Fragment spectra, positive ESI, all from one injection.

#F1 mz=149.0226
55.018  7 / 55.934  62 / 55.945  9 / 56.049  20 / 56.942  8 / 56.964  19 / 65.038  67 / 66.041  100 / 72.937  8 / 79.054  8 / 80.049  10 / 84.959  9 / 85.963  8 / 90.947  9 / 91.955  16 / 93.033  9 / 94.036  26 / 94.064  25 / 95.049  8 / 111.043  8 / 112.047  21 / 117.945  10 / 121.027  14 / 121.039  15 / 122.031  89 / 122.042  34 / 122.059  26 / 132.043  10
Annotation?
Tentative composition C8H5O3+. This scan alone may not settle the call. Some main peaks are unassigned, so the spectrum may be mixed. Retention time: 1.5 min.

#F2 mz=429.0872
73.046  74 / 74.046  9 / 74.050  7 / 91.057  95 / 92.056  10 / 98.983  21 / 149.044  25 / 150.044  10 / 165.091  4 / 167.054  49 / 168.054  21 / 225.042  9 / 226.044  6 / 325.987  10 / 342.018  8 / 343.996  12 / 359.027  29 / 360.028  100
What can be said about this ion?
Likely siloxane background ion. This scan alone may not settle the call. Retention time: 1.5 min.

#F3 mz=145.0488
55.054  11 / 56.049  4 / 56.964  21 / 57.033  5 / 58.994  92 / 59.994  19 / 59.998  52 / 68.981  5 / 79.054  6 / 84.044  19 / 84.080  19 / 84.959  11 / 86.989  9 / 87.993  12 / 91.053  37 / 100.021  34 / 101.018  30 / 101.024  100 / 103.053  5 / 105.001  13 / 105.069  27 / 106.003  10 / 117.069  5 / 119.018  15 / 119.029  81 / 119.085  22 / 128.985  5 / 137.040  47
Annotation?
Low-mass fragments fit 91.053 C7H7+, 84.044 C4H6NO+, 79.054 C6H7+, 55.054 C4H7+. No confident formula. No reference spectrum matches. Retention time: 1.5 min.

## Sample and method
Organism: Homo sapiens
Instrument: Orbitrap Fusion Lumos
Extract: cold ethanol protein precipitation
Method: C18 HSS T3, positive mode
Material: plasma (NIST RM 8231 suite)
Group: suite 3 material A
Data set: RM 8231 Frozen Human Plasma Suite for Metabolomics (Fusion Lumos)
